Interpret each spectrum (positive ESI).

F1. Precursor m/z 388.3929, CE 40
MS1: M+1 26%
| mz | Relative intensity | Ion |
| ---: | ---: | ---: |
| 58.066 | 27 | C3H8N+ |
| 60.082 | 4 | C3H10N+ |
| 88.112 | 12 | C5H14N+ |
| 89.060 | 11 |  |
| 91.055 | 72 | C7H7+ |
| 102.128 | 5 | C6H16N+ |
| 119.085 | 28 | C9H11+ |
| 133.086 | 4 |  |
| 266.747 | 4 |  |
| 284.021 | 3 |  |
| 296.331 | 22 | C20H42N+ |
| 304.099 | 3 |  |
| 348.100 | 3 |  |
| 371.226 | 5 |  |
| 388.393 | 100 | C27H50N+ precursor |
Call: Likely N-Benzyldimethylstearyl ammonium, CCCCCCCCCCCCCCCCCC[N+](C)(C)Cc1ccccc1 or a close isomer (C27H50N, [M]+). Likely class: Benzene and substituted derivatives. Confidence 0.80. Retention 469 s.
Ranked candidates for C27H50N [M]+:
N-Benzyldimethylstearyl ammonium, CCCCCCCCCCCCCCCCCC[N+](C)(C)Cc1ccccc1, p=0.80
hexadecyl-dimethyl-(1-phenylpropan-2-yl)azanium, CCCCCCCCCCCCCCCC[N+](C)(C)C(C)Cc1ccccc1, p=0.12
something else, p=0.08

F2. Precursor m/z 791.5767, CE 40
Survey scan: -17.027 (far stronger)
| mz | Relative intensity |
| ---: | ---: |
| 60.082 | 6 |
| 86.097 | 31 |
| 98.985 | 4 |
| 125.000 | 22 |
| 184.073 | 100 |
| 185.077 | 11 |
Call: Probably PC O-38:7, C46H80NO7P, as [M+H]+. The selected precursor is its M+1 isotope peak. Confidence 0.88. Retention 471 s.

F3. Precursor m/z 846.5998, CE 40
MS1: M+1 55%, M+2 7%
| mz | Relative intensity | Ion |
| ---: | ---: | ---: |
| 60.082 | 5 | C3H10N+ |
| 86.097 | 26 | C5H12N+ |
| 125.000 | 18 | C2H6O4P+ |
| 184.073 | 100 | C5H15NO4P+ |
Call: Best ion formula, uncertain: C49H85NO8P+. Likely class: Glycerophospholipids. Confidence 0.82. Retention 474 s.

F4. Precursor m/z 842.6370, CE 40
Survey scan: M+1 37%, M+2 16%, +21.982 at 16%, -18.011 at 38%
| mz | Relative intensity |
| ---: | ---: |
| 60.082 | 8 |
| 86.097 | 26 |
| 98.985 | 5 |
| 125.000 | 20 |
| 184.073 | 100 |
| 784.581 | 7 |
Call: Low-mass fragments fit 86.097 C5H12N+, 60.082 C3H10N+. Retention 474 s.

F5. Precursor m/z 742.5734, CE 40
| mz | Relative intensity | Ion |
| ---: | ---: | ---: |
| 55.055 | 11 | C4H7+ |
| 67.055 | 30 | C5H7+ |
| 69.071 | 15 | C5H9+ |
| 79.055 | 9 | C6H7+ |
| 81.070 | 29 | C6H9+ |
| 83.086 | 8 | C6H11+ |
| 86.097 | 12 | C5H12N+ |
| 91.055 | 5 | C7H7+ |
| 93.070 | 11 | C7H9+ |
| 95.086 | 23 | C7H11+ |
| 97.102 | 5 | C7H13+ |
| 107.086 | 5 | C8H11+ |
| 109.101 | 8 | C8H13+ |
| 121.101 | 7 | C9H13+ |
| 125.000 | 9 | C2H6O4P+ |
| 135.117 | 5 | C10H15+ |
| 184.073 | 47 | C5H15NO4P+ |
| 601.518 | 100 | C39H69O4+ |
Call: Likely formula C42H80NO7P ([M+H]+, ion C42H81NO7P+). Likely class: Glycerophospholipids. A better scan would help confirm this. Confidence 0.82. The spectrum may be mixed. Retention 479 s.

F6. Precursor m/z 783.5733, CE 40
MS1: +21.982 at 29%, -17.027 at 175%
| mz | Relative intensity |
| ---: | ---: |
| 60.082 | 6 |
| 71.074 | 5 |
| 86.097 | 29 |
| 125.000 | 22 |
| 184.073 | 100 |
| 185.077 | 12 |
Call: Best ion formula, uncertain: C42H82NNaO8P+. Likely class: Glycerophospholipids. The selected precursor is its M+1 isotope peak. Confidence 0.87. Retention 480 s.

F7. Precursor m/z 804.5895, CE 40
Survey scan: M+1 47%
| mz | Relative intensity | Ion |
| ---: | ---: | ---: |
| 60.082 | 6 | C3H10N+ |
| 67.055 | 4 | C5H7+ |
| 86.097 | 30 | C5H12N+ |
| 91.055 | 4 | C7H7+ |
| 98.985 | 4 | H4O4P+ |
| 125.000 | 20 | C2H6O4P+ |
| 184.073 | 100 | C5H15NO4P+ |
| 663.533 | 15 |  |
Call: Best ion formula, uncertain: C47H83NO7P+. Confidence 0.58. Retention 482 s.

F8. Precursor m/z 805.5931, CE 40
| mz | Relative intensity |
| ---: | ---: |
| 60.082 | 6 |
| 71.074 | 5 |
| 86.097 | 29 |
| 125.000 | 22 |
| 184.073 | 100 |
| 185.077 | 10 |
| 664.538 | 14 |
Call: Low-mass fragments fit 86.097 C5H12N+, 60.082 C3H10N+. Retention 483 s.

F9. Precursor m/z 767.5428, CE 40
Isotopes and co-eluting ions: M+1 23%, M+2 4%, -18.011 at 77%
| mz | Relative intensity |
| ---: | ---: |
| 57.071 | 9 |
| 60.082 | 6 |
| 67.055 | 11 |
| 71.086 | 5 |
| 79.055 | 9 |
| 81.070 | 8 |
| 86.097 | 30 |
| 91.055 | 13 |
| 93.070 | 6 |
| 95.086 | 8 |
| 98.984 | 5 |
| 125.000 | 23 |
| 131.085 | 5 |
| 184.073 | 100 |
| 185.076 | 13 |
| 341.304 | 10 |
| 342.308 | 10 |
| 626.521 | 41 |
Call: Ion formula C43H77NO8P+; adduct and structure open. Likely class: Glycerophospholipids. The selected precursor is its M+1 isotope peak. Confidence 0.96. Retention 485 s.

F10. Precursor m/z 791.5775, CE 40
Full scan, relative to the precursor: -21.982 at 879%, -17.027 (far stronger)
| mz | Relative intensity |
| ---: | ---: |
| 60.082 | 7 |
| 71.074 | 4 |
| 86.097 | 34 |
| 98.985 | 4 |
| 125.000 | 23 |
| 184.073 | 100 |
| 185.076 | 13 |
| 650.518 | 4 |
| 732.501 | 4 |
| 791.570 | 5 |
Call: Probably PC O-38:7, C46H80NO7P, as [M+H]+. The selected precursor is its M+1 isotope peak. Confidence 0.88. Retention 487 s.

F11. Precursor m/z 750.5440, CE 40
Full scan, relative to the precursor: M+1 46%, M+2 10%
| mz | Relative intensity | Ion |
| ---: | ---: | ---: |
| 57.034 | 30 | C3H5O+ |
| 57.071 | 84 | C4H9+ |
| 67.055 | 8 | C5H7+ |
| 71.086 | 58 | C5H11+ |
| 79.055 | 7 | C6H7+ |
| 81.070 | 7 | C6H9+ |
| 85.102 | 40 | C6H13+ |
| 91.055 | 11 | C7H7+ |
| 93.071 | 6 | C7H9+ |
| 95.086 | 5 | C7H11+ |
| 105.070 | 6 | C8H9+ |
| 119.086 | 4 | C9H11+ |
| 354.278 | 4 |  |
| 609.523 | 100 |  |
Call: Ion formula C43H77NO7P+; adduct and structure open. Likely class: Glycerophospholipids. Confidence 0.96. Retention 490 s.

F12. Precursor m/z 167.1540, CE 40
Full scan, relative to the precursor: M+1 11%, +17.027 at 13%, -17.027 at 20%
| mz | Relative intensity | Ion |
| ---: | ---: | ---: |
| 70.066 | 2 | C4H8N+ |
| 81.070 | 1 | C6H9+ |
| 84.960 | 8 |  |
| 98.060 | 3 |  |
| 98.097 | 2 | C6H12N+ |
| 111.092 | 2 | C6H11N2+ |
| 121.101 | 1 | C9H13+ |
| 122.096 | 1 | C8H12N+ |
| 124.112 | 1 | C8H14N+ |
| 125.071 | 9 |  |
| 125.107 | 4 | C7H13N2+ |
| 126.128 | 2 | C8H16N+ |
| 137.108 | 1 | C8H13N2+ |
| 138.115 | 3 |  |
| 139.112 | 1 |  |
| 139.123 | 5 | C8H15N2+ |
| 149.023 | 2 |  |
| 167.154 | 100 | C10H19N2+ precursor |
Call: Ion formula C10H19N2+; adduct and structure open. Confidence 0.99. Retention 496 s.

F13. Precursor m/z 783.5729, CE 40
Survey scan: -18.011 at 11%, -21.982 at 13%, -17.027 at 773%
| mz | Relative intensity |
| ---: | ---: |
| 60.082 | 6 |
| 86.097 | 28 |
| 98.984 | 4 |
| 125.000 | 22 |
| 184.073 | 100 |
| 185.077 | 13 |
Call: Best ion formula, uncertain: C42H82NNaO8P+. Likely class: Glycerophospholipids. The selected precursor is its M+1 isotope peak. Confidence 0.86. Retention 497 s.

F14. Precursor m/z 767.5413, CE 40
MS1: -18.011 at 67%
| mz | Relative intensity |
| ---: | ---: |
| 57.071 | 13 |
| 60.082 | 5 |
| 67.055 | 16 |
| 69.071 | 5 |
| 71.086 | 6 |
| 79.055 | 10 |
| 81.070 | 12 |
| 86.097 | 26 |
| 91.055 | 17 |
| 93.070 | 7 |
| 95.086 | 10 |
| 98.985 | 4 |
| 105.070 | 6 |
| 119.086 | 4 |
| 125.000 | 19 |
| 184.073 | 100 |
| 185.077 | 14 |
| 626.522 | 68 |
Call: Ion formula C43H77NO8P+; adduct and structure open. Likely class: Glycerophospholipids. The selected precursor is its M+1 isotope peak. Confidence 0.96. Retention 501 s.

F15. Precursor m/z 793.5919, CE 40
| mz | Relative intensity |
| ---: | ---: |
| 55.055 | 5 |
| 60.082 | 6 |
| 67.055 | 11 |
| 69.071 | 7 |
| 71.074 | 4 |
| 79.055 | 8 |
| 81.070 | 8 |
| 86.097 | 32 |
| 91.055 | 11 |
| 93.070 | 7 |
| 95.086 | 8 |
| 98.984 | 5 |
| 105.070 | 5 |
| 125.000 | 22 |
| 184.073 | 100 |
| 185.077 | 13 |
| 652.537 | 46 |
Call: Probably PC O-38:6, C46H82NO7P, as [M+H]+. The selected precursor is its M+1 isotope peak. Confidence 0.84. The spectrum may be mixed. Retention 503 s.

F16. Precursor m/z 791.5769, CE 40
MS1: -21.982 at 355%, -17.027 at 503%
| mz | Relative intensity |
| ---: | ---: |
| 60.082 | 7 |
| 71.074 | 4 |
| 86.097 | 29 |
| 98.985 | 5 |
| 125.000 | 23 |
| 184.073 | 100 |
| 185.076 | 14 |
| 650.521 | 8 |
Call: Probably PC O-38:7, C46H80NO7P, as [M+H]+. The selected precursor is its M+1 isotope peak. Confidence 0.88. Retention 504 s.

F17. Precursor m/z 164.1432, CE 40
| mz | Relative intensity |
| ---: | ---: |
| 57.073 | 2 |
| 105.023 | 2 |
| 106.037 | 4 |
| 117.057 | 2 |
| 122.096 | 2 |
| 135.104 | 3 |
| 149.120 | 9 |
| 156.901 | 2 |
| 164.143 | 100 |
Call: Ion formula C11H18N+; adduct and structure open. A better scan would help confirm this. Retention 507 s.

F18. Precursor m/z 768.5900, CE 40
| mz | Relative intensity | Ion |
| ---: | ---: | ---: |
| 55.055 | 4 | C4H7+ |
| 60.082 | 6 | C3H10N+ |
| 67.055 | 10 | C5H7+ |
| 69.071 | 6 | C5H9+ |
| 79.055 | 6 | C6H7+ |
| 81.070 | 8 | C6H9+ |
| 86.097 | 26 | C5H12N+ |
| 93.070 | 9 | C7H9+ |
| 95.086 | 7 | C7H11+ |
| 125.000 | 18 | C2H6O4P+ |
| 184.073 | 100 | C5H15NO4P+ |
| 627.534 | 30 | C41H71O4+ |
Call: Best ion formula, uncertain: C44H83NO7P+. Likely class: Glycerophospholipids. Confidence 0.85. The spectrum may be mixed. Retention 508 s.

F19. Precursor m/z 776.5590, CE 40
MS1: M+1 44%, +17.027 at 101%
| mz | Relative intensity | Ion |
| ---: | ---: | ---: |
| 55.055 | 41 | C4H7+ |
| 67.055 | 74 | C5H7+ |
| 69.071 | 54 | C5H9+ |
| 79.055 | 53 | C6H7+ |
| 81.071 | 53 | C6H9+ |
| 91.055 | 65 | C7H7+ |
| 93.070 | 46 | C7H9+ |
| 95.086 | 39 | C7H11+ |
| 97.101 | 21 | C7H13+ |
| 105.070 | 31 | C8H9+ |
| 107.086 | 22 | C8H11+ |
| 119.085 | 21 | C9H11+ |
| 184.073 | 32 | C9H12O4+• |
| 387.288 | 100 |  |
| 388.260 | 29 | C24H36O4+• |
| 389.304 | 93 |  |
| 390.276 | 24 | C20H41NO4P+ |
| 635.538 | 46 |  |
Call: Best ion formula, uncertain: C45H79NO7P+. Confidence 0.75. Retention 511 s.

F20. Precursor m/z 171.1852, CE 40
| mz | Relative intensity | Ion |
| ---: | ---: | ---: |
| 55.055 | 6 | C4H7+ |
| 72.045 | 12 |  |
| 72.081 | 6 | C4H10N+ |
| 89.071 | 11 |  |
| 100.112 | 100 | C6H14N+ |
| 128.143 | 5 | C8H18N+ |
Call: Likely formula C10H22N2 ([M+H]+, ion C10H23N2+). Confidence 0.89. The spectrum may be mixed. Retention 513 s.

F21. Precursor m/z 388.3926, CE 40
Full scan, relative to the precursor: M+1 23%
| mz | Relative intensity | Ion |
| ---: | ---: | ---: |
| 58.066 | 35 | C3H8N+ |
| 78.010 | 4 |  |
| 86.869 | 4 |  |
| 88.113 | 4 | C5H14N+ |
| 89.060 | 17 |  |
| 91.055 | 73 | C7H7+ |
| 119.086 | 38 | C9H11+ |
| 133.086 | 8 |  |
| 152.197 | 3 |  |
| 268.299 | 5 |  |
| 292.135 | 4 |  |
| 296.332 | 16 | C20H42N+ |
| 371.228 | 7 |  |
| 388.393 | 100 | C27H50N+ precursor |
Call: Likely N-Benzyldimethylstearyl ammonium, CCCCCCCCCCCCCCCCCC[N+](C)(C)Cc1ccccc1 or a close isomer (C27H50N, [M]+). Likely class: Benzene and substituted derivatives. Confidence 0.79. Retention 518 s.
Ranked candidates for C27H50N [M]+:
N-Benzyldimethylstearyl ammonium, CCCCCCCCCCCCCCCCCC[N+](C)(C)Cc1ccccc1, p=0.79
hexadecyl-dimethyl-(1-phenylpropan-2-yl)azanium, CCCCCCCCCCCCCCCC[N+](C)(C)C(C)Cc1ccccc1, p=0.12
something else, p=0.09

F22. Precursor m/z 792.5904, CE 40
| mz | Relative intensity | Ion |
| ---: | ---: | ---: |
| 60.082 | 5 | C3H10N+ |
| 67.055 | 6 | C5H7+ |
| 81.070 | 5 | C6H9+ |
| 86.097 | 29 | C5H12N+ |
| 91.055 | 6 | C7H7+ |
| 95.086 | 4 | C7H11+ |
| 125.000 | 21 | C2H6O4P+ |
| 184.073 | 100 | C5H15NO4P+ |
| 651.534 | 25 |  |
Call: Probably PC O-38:6, C46H82NO7P, as [M+H]+. Confidence 0.90. The spectrum may be mixed. Retention 518 s.

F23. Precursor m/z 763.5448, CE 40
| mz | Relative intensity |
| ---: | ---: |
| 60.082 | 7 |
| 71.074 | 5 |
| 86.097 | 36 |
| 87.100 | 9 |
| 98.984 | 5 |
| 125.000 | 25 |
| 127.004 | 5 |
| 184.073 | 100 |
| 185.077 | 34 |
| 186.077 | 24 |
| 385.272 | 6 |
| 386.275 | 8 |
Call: Low-mass fragments fit 86.097 C5H12N+, 60.082 C3H10N+. The spectrum may be mixed. Retention 519 s.

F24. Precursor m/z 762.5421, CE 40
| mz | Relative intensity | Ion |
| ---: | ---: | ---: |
| 60.082 | 7 | C3H10N+ |
| 71.074 | 4 |  |
| 86.097 | 32 | C5H12N+ |
| 87.100 | 7 |  |
| 98.984 | 5 | H4O4P+ |
| 125.000 | 24 | C2H6O4P+ |
| 184.073 | 100 | C5H15NO4P+ |
| 185.076 | 25 |  |
| 186.077 | 10 |  |
Call: A weak lead: PC O-36:7, C44H76NO7P, [M+H]+. Confidence 0.62. The spectrum may be mixed. Retention 520 s.

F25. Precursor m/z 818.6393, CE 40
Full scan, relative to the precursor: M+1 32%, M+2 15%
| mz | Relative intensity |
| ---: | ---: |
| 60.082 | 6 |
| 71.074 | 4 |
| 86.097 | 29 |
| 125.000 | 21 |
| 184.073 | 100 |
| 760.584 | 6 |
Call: Low-mass fragments fit 86.097 C5H12N+, 60.082 C3H10N+. Retention 522 s.

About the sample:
Species: Mus musculus
Acquired on: Thermo Q Exactive Plus Orbitrap
Study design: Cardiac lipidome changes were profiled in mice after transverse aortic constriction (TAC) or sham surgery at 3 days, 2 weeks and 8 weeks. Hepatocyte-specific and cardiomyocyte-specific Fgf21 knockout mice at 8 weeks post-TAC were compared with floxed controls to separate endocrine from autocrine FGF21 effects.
Sample: material: heart; treatment: sham surgery (control); genotype: Fgf21 floxed control (wild type); time: 2 weeks post-surgery; method: positive ion mode, reversed phase C18
Data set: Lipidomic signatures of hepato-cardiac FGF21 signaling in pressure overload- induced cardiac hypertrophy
